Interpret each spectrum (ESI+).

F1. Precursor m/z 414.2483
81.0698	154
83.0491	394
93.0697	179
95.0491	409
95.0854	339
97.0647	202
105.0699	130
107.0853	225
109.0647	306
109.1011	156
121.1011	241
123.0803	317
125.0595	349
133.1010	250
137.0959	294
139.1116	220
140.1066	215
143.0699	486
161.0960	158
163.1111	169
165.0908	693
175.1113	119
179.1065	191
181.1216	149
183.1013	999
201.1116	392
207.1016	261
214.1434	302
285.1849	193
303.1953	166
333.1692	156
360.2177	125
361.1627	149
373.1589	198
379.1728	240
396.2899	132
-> Likely formula C21H35NO7 ([M+H]+, ion C21H36NO7+). Elutes at 7.4 min.
Peak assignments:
  m/z 81.0698 C6H9+
  m/z 83.0491 C5H7O+
  m/z 93.0697 C7H9+
  m/z 95.0491 C6H7O+
  m/z 95.0854 C7H11+
  m/z 97.0647 C6H9O+
  m/z 105.0699 C8H9+
  m/z 107.0853 C8H11+
  m/z 109.0647 C7H9O+
  m/z 109.1011 C8H13+
  m/z 121.1011 C9H13+
  m/z 123.0803 C8H11O+
  m/z 125.0595 C7H9O2+
  m/z 133.1010 C10H13+
  m/z 137.0959 C9H13O+
  m/z 139.1116 C9H15O+
  m/z 140.1066 C8H14NO+
  m/z 143.0699 C7H11O3+
  m/z 161.0960 C11H13O+
  m/z 163.1111 C11H15O+
  m/z 165.0908 C10H13O2+
  m/z 175.1113 C12H15O+
  m/z 179.1065 C11H15O2+
  m/z 181.1216 C11H17O2+
  m/z 183.1013 C10H15O3+
  m/z 201.1116 C10H17O4+
  m/z 207.1016 C12H15O3+
  m/z 214.1434 C11H20NO3+
  m/z 285.1849 C19H25O2+ loss of C2H11NO5
  m/z 303.1953 C19H27O3+ loss of C2H9NO4
  m/z 333.1692 C19H25O5+ loss of C2H11NO2

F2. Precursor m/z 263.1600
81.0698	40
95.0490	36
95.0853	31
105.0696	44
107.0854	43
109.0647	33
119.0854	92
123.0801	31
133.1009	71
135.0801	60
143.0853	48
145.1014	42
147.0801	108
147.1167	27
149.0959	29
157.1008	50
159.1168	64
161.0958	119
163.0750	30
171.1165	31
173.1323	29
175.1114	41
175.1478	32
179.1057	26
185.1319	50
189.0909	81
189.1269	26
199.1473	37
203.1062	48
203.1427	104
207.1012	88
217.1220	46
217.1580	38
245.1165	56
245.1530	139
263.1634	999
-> Low-mass fragments fit 123.0801 C8H11O+, 109.0647 C7H9O+, 107.0854 C8H11+, 95.0853 C7H11+, 95.0490 C6H7O+, 81.0698 C6H9+. Elutes at 7.5 min.

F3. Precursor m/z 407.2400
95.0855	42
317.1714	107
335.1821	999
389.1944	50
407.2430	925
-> No annotation. Elutes at 7.6 min.

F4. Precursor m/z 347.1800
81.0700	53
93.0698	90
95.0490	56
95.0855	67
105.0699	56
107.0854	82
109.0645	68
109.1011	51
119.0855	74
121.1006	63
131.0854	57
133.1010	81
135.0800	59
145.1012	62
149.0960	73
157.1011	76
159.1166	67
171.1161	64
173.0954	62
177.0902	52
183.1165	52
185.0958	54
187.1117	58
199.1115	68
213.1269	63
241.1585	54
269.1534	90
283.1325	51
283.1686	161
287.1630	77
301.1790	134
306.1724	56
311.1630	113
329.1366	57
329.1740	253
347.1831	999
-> Reads as calcium adduct ion (CaC15H33NO3S+). Elutes at 7.6 min.

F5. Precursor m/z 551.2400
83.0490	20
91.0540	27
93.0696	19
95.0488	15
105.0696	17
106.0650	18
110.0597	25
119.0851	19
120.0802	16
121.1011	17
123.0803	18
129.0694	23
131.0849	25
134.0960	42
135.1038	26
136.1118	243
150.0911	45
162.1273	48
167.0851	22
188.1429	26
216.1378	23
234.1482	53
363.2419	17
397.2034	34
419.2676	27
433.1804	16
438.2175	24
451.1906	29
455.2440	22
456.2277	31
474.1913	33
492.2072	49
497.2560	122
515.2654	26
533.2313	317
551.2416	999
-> Low-mass fragments fit 162.1273 C11H16N+, 150.0911 C9H12NO+, 136.1118 C9H14N+, 134.0960 C9H12N+, 131.0849 C10H11+, 129.0694 C10H9+, 123.0803 C8H11O+, 121.1011 C9H13+, 120.0802 C8H10N+, 119.0851 C9H11+, 110.0597 C6H8NO+, 106.0650 C7H8N+, 105.0696 C8H9+, 93.0696 C7H9+, 91.0540 C7H7+, 83.0490 C5H7O+. Elutes at 7.6 min.

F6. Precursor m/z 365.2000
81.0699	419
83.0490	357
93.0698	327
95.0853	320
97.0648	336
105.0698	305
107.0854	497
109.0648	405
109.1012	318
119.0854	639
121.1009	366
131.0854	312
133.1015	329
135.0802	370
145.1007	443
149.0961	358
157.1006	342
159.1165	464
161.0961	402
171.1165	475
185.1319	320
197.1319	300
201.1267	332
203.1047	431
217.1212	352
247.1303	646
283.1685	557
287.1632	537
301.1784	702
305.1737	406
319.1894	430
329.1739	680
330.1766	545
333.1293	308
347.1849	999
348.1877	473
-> Reads as calcium adduct ion (CaC16H36NO3Cl+). A better scan would help confirm this. Elutes at 7.6 min.

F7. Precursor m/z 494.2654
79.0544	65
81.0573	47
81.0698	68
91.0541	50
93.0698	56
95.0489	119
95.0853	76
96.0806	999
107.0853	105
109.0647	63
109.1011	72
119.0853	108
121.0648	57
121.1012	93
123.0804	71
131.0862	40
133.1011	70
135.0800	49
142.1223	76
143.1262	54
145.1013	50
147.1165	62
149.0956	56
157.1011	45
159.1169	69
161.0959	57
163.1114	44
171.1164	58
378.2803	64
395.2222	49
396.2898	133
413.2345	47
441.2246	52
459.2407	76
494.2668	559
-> Formula candidates: C26H41NO6P+, score 0.82. The first would be C26H40NO6P as [M+H]+. Under C26H41NO6P+: assigned ions: 396.2898 C26H38NO2+, 171.1164 C13H15+, 163.1114 C11H15O+, 161.0959 C11H13O+, 159.1169 C12H15+, 157.1011 C12H13+, 149.0956 C10H13O+, 147.1165 C11H15+, 142.1223 C8H16NO+, 135.0800 C9H11O+, 133.1011 C10H13+, 131.0862 C10H11+, 123.0804 C8H11O+, 121.1012 C9H13+, 121.0648 C8H9O+, 119.0853 C9H11+, 109.1011 C8H13+, 109.0647 C7H9O+, 107.0853 C8H11+, 96.0806 C6H10N+, 95.0853 C7H11+, 95.0489 C6H7O+, 93.0698 C7H9+, 91.0541 C7H7+, 81.0698 C6H9+, 79.0544 C6H7+. Elutes at 7.7 min.

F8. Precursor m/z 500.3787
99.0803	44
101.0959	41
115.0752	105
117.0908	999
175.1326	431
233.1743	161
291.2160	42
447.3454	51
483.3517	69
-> Likely PPG (8), CC(O)COC(C)COC(C)COC(C)COC(C)COC(C)COC(C)COC(C)CO (C24H50O9, [M+NH4]+). Class: Organooxygen compounds. Elutes at 7.8 min.
Structure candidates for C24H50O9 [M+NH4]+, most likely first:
  PPG (8), CC(O)COC(C)COC(C)COC(C)COC(C)COC(C)COC(C)COC(C)CO (77%)
  OCCCOCCCOCCCOCCCOCCCOCCCOCCCOCCCO (5%)
  CC(O)COC(C)COC(C)COC(C)COCC(C)OCC(C)OCC(C)OCC(C)O (4%)
  not listed (14%)
Peak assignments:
  m/z 99.0803 C6H11O+
  m/z 101.0959 C6H13O+
  m/z 115.0752 C6H11O2+
  m/z 117.0908 C6H13O2+
  m/z 175.1326 C9H19O3+
  m/z 233.1743 C12H25O4+
  m/z 483.3517 C24H51O9+ loss of NH3

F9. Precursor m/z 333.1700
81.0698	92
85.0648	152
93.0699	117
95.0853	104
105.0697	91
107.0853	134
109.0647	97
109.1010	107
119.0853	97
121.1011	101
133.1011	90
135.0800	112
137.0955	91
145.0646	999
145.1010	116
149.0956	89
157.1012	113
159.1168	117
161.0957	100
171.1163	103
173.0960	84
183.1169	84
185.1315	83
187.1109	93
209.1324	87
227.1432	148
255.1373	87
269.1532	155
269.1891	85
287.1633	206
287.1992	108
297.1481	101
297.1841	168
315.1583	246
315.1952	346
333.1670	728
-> Ion formula probably C19H25O5+. Elutes at 7.8 min.
Peak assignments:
  m/z 81.0698 C6H9+
  m/z 85.0648 C5H9O+
  m/z 93.0699 C7H9+
  m/z 95.0853 C7H11+
  m/z 105.0697 C8H9+
  m/z 107.0853 C8H11+
  m/z 109.0647 C7H9O+
  m/z 109.1010 C8H13+
  m/z 119.0853 C9H11+
  m/z 121.1011 C9H13+
  m/z 133.1011 C10H13+
  m/z 135.0800 C9H11O+ loss of C10H14O4
  m/z 137.0955 C9H13O+ loss of C10H12O4
  m/z 145.0646 C10H9O+ loss of C9H16O4
  m/z 149.0956 C10H13O+ loss of C9H12O4
  m/z 157.1012 C12H13+ loss of C7H12O5
  m/z 159.1168 C12H15+ loss of C7H10O5
  m/z 161.0957 C11H13O+ loss of C8H12O4
  m/z 171.1163 C13H15+ loss of C6H10O5
  m/z 173.0960 C12H13O+ loss of C7H12O4
  m/z 183.1169 C14H15+ loss of C5H10O5
  m/z 185.1315 C14H17+ loss of C5H8O5
  m/z 187.1109 C13H15O+ loss of C6H10O4
  m/z 209.1324 C16H17+ loss of C3H8O5
  m/z 227.1432 C16H19O+ loss of C3H6O4
  m/z 255.1373 C17H19O2+ loss of C2H6O3
  m/z 269.1532 C18H21O2+ loss of CH2O2 + H2O
  m/z 287.1633 C18H23O3+ loss of CH2O2
  m/z 297.1481 C19H21O3+ loss of 2 H2O
  m/z 315.1583 C19H23O4+ loss of H2O
  m/z 333.1670 C19H25O5+ precursor

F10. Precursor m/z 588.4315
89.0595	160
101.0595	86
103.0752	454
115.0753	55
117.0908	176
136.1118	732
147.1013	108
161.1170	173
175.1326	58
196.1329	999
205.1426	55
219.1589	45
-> Composition C28H62NO11+; not identified further. A better scan would help confirm this. Elutes at 7.8 min.
Peak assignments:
  m/z 89.0595 C4H9O2+
  m/z 101.0595 C5H9O2+
  m/z 103.0752 C5H11O2+
  m/z 115.0753 C6H11O2+
  m/z 117.0908 C6H13O2+
  m/z 147.1013 C7H15O3+
  m/z 161.1170 C8H17O3+
  m/z 175.1326 C9H19O3+
  m/z 196.1329 C11H18NO2+
  m/z 205.1426 C10H21O4+
  m/z 219.1589 C11H23O4+

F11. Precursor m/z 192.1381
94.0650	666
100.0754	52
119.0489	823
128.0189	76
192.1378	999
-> Likely formula C12H17NO ([M+H]+, ion C12H18NO+). Class: Benzene and substituted derivatives. A better scan would help confirm this. Elutes at 7.8 min.
Structure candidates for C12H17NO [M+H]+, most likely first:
  DEET, CCN(CC)C(=O)c1cccc(C)c1 (30%)
  N,N-diethyl-4-methylbenzamide, CCN(CC)C(=O)c1ccc(C)cc1 (7%)
  not listed (63%)
Peak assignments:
  m/z 94.0650 C6H8N+ loss of C6H10O
  m/z 100.0754 C5H10NO+ loss of C7H8
  m/z 119.0489 C8H7O+ loss of C4H11N
  m/z 192.1378 C12H18NO+ precursor

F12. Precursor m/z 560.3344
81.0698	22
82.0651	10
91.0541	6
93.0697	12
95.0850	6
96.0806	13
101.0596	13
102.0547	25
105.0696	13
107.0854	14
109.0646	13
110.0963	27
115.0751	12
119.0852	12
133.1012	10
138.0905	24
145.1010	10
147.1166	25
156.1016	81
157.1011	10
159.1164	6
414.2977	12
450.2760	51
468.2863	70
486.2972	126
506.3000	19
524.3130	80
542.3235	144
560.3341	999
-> Mass differences fit H2O to 542.3235, 2 H2O to 524.3130. Formula candidates: C28H51NO8P+, score 0.78; C33H47NNaO5+, score 0.19. The first would be C28H50NO8P as [M+H]+. Under C28H51NO8P+: fragment formulas: 542.3235 C28H49NO7P+, 524.3130 C28H47NO6P+, 486.2972 C25H45NO6P+, 468.2863 C25H43NO5P+, 450.2760 C25H41NO4P+, 414.2977 C19H45NO6P+, 159.1164 C12H15+, 157.1011 C12H13+, 156.1016 C8H14NO2+, 147.1166 C11H15+, 138.0905 C8H12NO+, 133.1012 C10H13+, 119.0852 C9H11+, 115.0751 C6H11O2+, 110.0963 C7H12N+, 109.0646 C7H9O+, 107.0854 C8H11+, 105.0696 C8H9+, 102.0547 C4H8NO2+, 101.0596 C5H9O2+, 96.0806 C6H10N+, 95.0850 C7H11+, 93.0697 C7H9+, 91.0541 C7H7+, 82.0651 C5H8N+, 81.0698 C6H9+. Elutes at 7.8 min.

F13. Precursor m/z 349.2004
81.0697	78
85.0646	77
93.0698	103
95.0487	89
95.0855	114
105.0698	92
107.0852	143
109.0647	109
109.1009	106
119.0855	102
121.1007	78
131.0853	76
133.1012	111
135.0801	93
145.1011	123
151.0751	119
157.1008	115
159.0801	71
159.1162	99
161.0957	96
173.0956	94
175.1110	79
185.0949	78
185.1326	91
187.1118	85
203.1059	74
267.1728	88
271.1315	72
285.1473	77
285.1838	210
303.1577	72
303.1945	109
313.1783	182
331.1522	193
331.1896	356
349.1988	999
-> Likely formula C20H28O5 ([M+H]+, ion C20H29O5+). Elutes at 7.8 min.
Peak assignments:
  m/z 81.0697 C6H9+
  m/z 85.0646 C5H9O+
  m/z 93.0698 C7H9+
  m/z 95.0487 C6H7O+
  m/z 95.0855 C7H11+
  m/z 105.0698 C8H9+
  m/z 107.0852 C8H11+
  m/z 109.0647 C7H9O+
  m/z 109.1009 C8H13+
  m/z 119.0855 C9H11+
  m/z 121.1007 C9H13+
  m/z 131.0853 C10H11+
  m/z 133.1012 C10H13+
  m/z 135.0801 C9H11O+
  m/z 151.0751 C9H11O2+ loss of C11H18O3
  m/z 157.1008 C12H13+ loss of C8H16O5
  m/z 159.0801 C11H11O+ loss of C9H18O4
  m/z 159.1162 C12H15+ loss of C8H14O5
  m/z 161.0957 C11H13O+ loss of C9H16O4
  m/z 173.0956 C12H13O+ loss of C8H16O4
  m/z 175.1110 C12H15O+ loss of C8H14O4
  m/z 185.0949 C13H13O+ loss of C7H16O4
  m/z 185.1326 C14H17+ loss of C6H12O5
  m/z 187.1118 C13H15O+ loss of C7H14O4
  m/z 203.1059 C13H15O2+ loss of C7H14O3
  m/z 271.1315 C17H19O3+ loss of C3H10O2
  m/z 285.1473 C18H21O3+ loss of C2H8O2
  m/z 285.1838 C19H25O2+ loss of CH2O2 + H2O
  m/z 303.1577 C18H23O4+ loss of C2H6O
  m/z 303.1945 C19H27O3+ loss of CH2O2
  m/z 313.1783 C20H25O3+ loss of 2 H2O
  m/z 331.1896 C20H27O4+ loss of H2O
  m/z 349.1988 C20H29O5+ precursor

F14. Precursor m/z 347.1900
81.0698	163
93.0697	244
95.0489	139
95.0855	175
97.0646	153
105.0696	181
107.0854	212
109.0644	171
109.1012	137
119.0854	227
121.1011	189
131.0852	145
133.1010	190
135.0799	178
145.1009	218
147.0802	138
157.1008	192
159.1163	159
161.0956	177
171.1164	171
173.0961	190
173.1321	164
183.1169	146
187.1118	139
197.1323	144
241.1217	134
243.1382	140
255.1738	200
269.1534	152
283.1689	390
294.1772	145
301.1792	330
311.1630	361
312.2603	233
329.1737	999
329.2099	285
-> Reads as calcium adduct ion (CaC16H34NO2Cl+). Elutes at 7.8 min.

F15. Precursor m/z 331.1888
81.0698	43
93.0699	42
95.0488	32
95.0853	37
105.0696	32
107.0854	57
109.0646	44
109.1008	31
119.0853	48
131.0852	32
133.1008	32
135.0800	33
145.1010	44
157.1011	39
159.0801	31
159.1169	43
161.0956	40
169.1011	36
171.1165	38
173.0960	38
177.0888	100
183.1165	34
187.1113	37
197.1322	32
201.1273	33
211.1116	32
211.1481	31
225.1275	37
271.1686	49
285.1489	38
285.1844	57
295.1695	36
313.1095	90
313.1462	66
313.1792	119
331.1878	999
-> Mass differences fit H2O to 313.1792, C2H4O2 to 271.1686. Low-mass fragments fit 171.1165 C13H15+, 169.1011 C13H13+, 159.1169 C12H15+, 157.1011 C12H13+, 135.0800 C9H11O+, 133.1008 C10H13+, 131.0852 C10H11+, 119.0853 C9H11+, 109.1008 C8H13+, 109.0646 C7H9O+, 107.0854 C8H11+, 105.0696 C8H9+, 95.0853 C7H11+, 95.0488 C6H7O+, 93.0699 C7H9+, 81.0698 C6H9+. Elutes at 7.8 min.

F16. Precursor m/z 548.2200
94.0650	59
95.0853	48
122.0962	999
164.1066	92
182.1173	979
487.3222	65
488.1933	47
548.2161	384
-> Low-mass fragments fit 164.1066 C10H14NO+, 122.0962 C8H12N+, 94.0650 C6H8N+. Elutes at 7.9 min.
